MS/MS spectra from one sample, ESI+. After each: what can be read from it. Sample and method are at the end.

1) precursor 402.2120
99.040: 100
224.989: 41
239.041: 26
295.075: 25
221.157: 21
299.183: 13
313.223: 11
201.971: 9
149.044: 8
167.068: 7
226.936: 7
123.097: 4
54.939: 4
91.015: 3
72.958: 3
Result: Reads as siloxane background ion. This scan alone may not settle the call. tR 6.3 min.

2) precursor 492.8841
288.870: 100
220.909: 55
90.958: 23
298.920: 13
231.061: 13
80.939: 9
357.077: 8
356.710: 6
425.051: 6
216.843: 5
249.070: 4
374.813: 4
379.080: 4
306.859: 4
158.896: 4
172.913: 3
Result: Reads as inorganic or metal-containing ion. tR 6.3 min.

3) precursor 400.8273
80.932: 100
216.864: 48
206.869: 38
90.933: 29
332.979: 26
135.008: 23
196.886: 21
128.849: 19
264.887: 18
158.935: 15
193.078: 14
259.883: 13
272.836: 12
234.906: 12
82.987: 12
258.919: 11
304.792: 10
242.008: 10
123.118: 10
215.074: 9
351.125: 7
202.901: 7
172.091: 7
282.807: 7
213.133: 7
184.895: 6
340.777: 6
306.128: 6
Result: Reads as inorganic or metal-containing ion. tR 6.3 min.

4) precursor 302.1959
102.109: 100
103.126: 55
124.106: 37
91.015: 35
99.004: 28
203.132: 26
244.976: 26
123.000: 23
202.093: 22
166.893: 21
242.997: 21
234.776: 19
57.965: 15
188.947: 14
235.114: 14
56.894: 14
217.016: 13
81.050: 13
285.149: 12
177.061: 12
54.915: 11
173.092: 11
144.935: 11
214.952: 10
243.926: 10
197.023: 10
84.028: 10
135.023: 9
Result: Ion formula probably C15H28NO5+. This scan alone may not settle the call. Some main peaks are unassigned, so the spectrum may be mixed. tR 6.3 min.

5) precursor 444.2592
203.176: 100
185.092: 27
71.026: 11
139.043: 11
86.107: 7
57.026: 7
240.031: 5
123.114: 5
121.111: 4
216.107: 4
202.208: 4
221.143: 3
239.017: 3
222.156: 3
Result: Ion formula probably C22H38NO8+. Some main peaks are unassigned, so the spectrum may be mixed. tR 6.3 min.

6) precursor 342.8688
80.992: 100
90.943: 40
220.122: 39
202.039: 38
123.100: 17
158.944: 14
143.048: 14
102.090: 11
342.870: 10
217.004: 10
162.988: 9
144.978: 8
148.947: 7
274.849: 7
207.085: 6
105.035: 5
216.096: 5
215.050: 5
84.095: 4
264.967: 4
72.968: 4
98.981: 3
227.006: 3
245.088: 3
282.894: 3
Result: Reads as salt cluster ion (C3H3O6Cl2Na6+). This scan alone may not settle the call. tR 6.3 min.

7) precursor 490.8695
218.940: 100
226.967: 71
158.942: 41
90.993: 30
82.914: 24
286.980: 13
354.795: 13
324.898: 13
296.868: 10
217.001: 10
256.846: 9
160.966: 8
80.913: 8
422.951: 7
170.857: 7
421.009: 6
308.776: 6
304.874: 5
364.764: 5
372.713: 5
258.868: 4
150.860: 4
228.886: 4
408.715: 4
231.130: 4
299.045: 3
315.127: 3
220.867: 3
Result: Reads as inorganic or metal-containing ion. tR 6.3 min.

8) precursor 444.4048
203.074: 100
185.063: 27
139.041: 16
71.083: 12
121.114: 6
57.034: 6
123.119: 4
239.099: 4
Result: Ion formula probably C26H54NO4+. tR 6.3 min.

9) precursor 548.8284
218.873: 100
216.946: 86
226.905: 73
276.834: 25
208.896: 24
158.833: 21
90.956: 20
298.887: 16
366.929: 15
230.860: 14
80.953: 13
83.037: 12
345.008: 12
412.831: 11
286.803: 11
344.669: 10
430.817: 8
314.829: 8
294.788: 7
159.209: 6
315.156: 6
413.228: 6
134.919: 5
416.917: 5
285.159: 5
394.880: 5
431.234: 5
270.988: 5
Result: Reads as inorganic or metal-containing ion. tR 6.3 min.

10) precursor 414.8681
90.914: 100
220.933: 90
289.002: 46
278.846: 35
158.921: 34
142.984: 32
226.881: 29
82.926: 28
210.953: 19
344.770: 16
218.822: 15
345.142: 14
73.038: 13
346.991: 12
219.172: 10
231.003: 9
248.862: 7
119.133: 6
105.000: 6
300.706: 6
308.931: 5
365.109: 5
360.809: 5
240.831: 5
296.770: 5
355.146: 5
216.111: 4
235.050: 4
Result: Reads as inorganic or metal-containing ion. tR 6.3 min.

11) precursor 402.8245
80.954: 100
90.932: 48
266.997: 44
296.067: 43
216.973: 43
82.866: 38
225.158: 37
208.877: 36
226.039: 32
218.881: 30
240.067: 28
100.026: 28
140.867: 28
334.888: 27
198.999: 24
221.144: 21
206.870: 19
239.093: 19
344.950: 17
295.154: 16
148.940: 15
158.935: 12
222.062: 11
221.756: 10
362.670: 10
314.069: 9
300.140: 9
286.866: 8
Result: Reads as inorganic or metal-containing ion. This scan alone may not settle the call. tR 6.3 min.

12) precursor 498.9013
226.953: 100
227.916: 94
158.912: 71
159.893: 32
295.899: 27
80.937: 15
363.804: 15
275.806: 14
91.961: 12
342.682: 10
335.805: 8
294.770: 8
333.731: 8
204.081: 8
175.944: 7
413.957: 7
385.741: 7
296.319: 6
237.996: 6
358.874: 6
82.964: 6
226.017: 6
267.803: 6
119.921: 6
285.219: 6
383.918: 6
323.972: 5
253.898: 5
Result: Reads as inorganic or metal-containing ion. tR 6.3 min.

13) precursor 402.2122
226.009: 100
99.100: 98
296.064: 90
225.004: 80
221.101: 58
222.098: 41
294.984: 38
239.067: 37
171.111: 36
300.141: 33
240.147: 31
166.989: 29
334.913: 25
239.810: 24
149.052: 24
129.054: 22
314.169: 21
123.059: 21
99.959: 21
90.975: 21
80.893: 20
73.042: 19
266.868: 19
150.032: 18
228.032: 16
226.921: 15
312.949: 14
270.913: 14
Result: Reads as siloxane background ion. This scan alone may not settle the call. tR 6.3 min.

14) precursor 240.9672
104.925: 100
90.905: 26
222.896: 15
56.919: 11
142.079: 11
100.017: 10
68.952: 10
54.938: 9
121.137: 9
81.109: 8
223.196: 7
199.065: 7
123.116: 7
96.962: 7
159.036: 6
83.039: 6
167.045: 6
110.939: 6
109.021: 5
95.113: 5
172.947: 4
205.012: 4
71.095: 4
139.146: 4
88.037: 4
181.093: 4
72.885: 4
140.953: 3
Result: Reads as salt cluster ion (C4H3O4F3Na3+). This scan alone may not settle the call. tR 6.4 min.

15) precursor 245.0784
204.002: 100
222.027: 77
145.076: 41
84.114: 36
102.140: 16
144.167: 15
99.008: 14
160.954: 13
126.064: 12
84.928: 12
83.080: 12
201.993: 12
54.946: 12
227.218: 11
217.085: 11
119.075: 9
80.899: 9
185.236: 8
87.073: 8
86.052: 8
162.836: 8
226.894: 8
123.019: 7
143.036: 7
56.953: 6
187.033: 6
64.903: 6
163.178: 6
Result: Ion formula probably C12H14NaO4+. Some main peaks are unassigned, so the spectrum may be mixed. tR 6.4 min.

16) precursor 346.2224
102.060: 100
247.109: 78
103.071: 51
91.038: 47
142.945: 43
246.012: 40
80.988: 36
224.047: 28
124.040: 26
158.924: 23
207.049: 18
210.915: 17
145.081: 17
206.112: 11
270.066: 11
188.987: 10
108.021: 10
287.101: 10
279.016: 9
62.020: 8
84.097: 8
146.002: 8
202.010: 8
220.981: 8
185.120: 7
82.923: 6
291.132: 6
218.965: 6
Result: Ion formula probably C17H32NO6+. Some main peaks are unassigned, so the spectrum may be mixed. tR 6.4 min.

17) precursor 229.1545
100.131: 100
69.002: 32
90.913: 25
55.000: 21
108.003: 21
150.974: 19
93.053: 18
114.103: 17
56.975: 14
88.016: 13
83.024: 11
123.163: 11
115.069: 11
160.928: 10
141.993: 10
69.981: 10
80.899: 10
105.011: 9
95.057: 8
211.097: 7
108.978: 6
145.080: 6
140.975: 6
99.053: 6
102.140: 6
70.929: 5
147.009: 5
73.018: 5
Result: Ion formula probably C11H21N2O3+. This scan alone may not settle the call. Some main peaks are unassigned, so the spectrum may be mixed. tR 6.4 min.

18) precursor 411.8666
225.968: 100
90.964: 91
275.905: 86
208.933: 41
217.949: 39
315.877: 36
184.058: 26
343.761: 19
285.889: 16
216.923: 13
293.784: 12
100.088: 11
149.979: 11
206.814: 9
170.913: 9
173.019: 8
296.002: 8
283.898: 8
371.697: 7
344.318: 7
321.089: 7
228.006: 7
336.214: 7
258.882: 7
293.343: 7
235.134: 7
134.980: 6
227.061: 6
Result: Reads as inorganic or metal-containing ion. tR 6.4 min.

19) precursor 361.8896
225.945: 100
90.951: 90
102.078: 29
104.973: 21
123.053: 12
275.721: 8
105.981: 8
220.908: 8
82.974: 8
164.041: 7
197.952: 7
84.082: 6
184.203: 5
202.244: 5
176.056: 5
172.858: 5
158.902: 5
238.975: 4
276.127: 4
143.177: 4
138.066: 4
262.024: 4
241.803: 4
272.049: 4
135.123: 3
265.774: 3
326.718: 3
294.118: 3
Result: Reads as inorganic or metal-containing ion. This scan alone may not settle the call. tR 6.4 min.

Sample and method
Organism or sample type: Homo sapiens
Acquired on: Orbitrap Eclipse
Sample metadata: method: MS/MS in quadrupole linear ion trap; material: plasma (NIST SRM 1950 reference material)
Study: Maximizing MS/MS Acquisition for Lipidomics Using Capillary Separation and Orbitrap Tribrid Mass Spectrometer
Keywords: lipidomics, nanoLC, tribrid instrument
